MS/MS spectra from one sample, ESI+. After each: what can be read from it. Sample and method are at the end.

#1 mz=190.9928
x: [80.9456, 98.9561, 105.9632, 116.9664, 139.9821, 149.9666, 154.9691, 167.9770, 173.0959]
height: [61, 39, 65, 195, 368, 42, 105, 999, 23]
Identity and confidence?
Reads as inorganic or metal-containing ion. Confidence 0.80. RT 251 s.

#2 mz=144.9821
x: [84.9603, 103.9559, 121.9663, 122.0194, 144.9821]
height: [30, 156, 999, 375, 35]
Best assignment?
Reads as inorganic or metal-containing ion. Confidence 0.80. RT 241 s.

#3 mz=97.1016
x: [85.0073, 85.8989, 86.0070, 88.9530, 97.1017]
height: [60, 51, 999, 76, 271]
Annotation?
Best ion formula, uncertain: C7H13+. Possibly formed in the source. RT 239 s.

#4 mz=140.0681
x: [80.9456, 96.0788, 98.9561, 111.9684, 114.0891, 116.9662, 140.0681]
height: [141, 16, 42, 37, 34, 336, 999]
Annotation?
Reads as inorganic or metal-containing ion. Confidence 0.80. RT 248 s.

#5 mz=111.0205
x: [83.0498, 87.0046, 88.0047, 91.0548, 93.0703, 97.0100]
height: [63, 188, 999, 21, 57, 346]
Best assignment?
No confident formula. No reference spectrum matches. RT 245 s.

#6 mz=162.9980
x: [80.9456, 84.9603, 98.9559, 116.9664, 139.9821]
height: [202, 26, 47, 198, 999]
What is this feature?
Reads as inorganic or metal-containing ion. Confidence 0.80. RT 251 s.

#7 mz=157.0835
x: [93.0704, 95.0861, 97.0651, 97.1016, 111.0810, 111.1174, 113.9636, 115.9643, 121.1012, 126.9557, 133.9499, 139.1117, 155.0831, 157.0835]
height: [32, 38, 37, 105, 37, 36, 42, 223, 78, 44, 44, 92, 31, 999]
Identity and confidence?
No confident formula. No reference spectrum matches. RT 245 s.

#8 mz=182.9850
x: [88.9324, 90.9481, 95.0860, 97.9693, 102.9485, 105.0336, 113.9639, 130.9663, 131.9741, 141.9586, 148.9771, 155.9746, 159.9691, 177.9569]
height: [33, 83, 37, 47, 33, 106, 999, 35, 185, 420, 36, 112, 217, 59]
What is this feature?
Reads as inorganic or metal-containing ion. Confidence 0.80. RT 248 s.

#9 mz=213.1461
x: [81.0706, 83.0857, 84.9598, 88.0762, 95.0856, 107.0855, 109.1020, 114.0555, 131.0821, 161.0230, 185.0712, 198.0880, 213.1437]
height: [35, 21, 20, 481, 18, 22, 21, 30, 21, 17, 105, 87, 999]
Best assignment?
Best ion formula, uncertain: C7H21N2O5+. Confidence 0.82. RT 244 s.

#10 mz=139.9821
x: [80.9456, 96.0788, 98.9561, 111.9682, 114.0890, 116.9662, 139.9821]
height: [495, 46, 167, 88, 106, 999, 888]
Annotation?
Reads as inorganic or metal-containing ion. Confidence 0.80. RT 244 s.

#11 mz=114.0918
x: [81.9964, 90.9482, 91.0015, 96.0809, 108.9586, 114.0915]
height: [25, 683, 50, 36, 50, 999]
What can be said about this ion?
Composition C6H12NO+; not identified further. RT 241 s.

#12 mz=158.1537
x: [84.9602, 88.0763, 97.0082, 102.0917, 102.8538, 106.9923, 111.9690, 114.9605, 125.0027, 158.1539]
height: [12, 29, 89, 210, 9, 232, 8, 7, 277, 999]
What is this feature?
Precursor loses C4H8 to 102.0917. Main product ions: 102.0917 C5H12NO+, 88.0763 C4H10NO+. Likely formula C9H19NO ([M+H]+, ion C9H20NO+). RT 252 s.

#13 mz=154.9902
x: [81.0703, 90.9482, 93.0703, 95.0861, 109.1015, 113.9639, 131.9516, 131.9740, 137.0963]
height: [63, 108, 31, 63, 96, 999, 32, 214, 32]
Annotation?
Probably not a sample metabolite as such: iron adduct ion, FeC4H7N2O+. Confidence 0.92. RT 246 s.

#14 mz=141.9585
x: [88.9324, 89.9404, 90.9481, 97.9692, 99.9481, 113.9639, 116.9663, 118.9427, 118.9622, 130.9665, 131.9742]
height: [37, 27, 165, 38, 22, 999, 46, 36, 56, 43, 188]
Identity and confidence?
Reads as inorganic or metal-containing ion. Confidence 0.80. RT 244 s.

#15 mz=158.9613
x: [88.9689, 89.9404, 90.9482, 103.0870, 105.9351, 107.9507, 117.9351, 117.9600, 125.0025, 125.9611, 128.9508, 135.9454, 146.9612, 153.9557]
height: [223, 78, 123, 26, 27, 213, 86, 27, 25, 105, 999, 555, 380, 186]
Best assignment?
Reads as inorganic or metal-containing ion. Confidence 0.80. RT 246 s.

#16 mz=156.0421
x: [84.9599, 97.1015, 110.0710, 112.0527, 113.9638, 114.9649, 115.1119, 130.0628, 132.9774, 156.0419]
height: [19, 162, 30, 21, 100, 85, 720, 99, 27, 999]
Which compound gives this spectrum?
No confident formula. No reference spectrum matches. RT 242 s.

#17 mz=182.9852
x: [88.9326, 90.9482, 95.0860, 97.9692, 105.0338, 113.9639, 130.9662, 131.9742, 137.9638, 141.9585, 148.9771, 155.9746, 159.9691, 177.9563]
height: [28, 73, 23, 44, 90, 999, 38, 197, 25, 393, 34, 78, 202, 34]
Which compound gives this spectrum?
Reads as inorganic or metal-containing ion. Confidence 0.80. RT 242 s.

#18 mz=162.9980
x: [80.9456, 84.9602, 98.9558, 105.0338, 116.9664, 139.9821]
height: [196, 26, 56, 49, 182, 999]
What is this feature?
Reads as inorganic or metal-containing ion. Confidence 0.80. RT 245 s.

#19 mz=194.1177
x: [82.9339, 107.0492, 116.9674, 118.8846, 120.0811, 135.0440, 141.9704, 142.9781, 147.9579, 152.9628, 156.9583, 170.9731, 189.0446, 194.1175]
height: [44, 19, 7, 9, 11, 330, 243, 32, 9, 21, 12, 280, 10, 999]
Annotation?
Precursor loses C3H9N to 135.0440. Best ion formula, uncertain: C11H16NO2+. A better scan would help confirm this. RT 244 s.

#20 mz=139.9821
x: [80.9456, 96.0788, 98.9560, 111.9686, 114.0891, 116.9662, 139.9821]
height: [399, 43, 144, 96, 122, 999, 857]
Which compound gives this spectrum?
Reads as inorganic or metal-containing ion. Confidence 0.80. RT 250 s.

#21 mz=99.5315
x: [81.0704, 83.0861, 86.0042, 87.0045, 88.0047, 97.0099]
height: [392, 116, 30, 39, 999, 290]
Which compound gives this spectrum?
No confident formula. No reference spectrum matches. RT 248 s.

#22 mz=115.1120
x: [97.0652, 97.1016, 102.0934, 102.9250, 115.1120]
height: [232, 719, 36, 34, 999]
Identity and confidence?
Precursor loses H2O to 97.1016. Likely formula C7H14O ([M+H]+, ion C7H15O+). Confidence 0.87. RT 248 s.
Structure candidates for C7H14O [M+H]+, most likely first: 2-methylcyclohexan-1-ol, CC1CCCCC1O: 0.30; 2-ethyl-2-methylcyclobutan-1-ol, CCC1(C)CCC1O: 0.09; 4-ethyl-2,2-dimethyloxetane, CCC1CC(C)(C)O1: 0.03; none of these: 0.58

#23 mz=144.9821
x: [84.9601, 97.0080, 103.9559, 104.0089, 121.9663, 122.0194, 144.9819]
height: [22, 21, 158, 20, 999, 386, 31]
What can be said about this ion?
Reads as inorganic or metal-containing ion. Confidence 0.80. RT 247 s.

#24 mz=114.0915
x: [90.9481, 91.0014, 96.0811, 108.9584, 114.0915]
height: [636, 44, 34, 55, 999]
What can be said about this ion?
Composition C6H12NO+; not identified further. RT 247 s.

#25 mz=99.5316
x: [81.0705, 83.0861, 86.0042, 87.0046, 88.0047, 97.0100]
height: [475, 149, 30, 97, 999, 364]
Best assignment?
No confident formula. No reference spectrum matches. RT 242 s.

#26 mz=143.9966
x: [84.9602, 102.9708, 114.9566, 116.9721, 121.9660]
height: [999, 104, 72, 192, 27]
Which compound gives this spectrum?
Reads as inorganic or metal-containing ion. Confidence 0.80. RT 246 s.

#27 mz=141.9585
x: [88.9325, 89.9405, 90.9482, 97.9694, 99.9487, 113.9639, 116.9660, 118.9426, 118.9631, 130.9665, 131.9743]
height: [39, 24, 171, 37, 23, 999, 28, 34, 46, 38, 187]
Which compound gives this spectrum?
Reads as inorganic or metal-containing ion. Confidence 0.80. RT 250 s.

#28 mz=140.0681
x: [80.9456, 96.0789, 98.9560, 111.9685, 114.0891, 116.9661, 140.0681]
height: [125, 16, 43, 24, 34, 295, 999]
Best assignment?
Reads as inorganic or metal-containing ion. Confidence 0.80. RT 242 s.

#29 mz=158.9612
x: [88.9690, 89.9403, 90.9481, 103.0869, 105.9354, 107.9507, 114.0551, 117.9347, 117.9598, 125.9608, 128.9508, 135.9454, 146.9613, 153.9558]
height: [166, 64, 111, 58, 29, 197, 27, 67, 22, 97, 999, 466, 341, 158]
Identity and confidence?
Reads as inorganic or metal-containing ion. Confidence 0.80. RT 240 s.

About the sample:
Organism: Streptomyces albus
Mass spectrometer: Q Exactive
Preparation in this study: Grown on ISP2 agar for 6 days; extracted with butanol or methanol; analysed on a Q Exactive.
Time: 6 days
Medium: ISP2 agar
Strain: ATCC 21838
Dataset: Streptomyces albus ATCC 21838
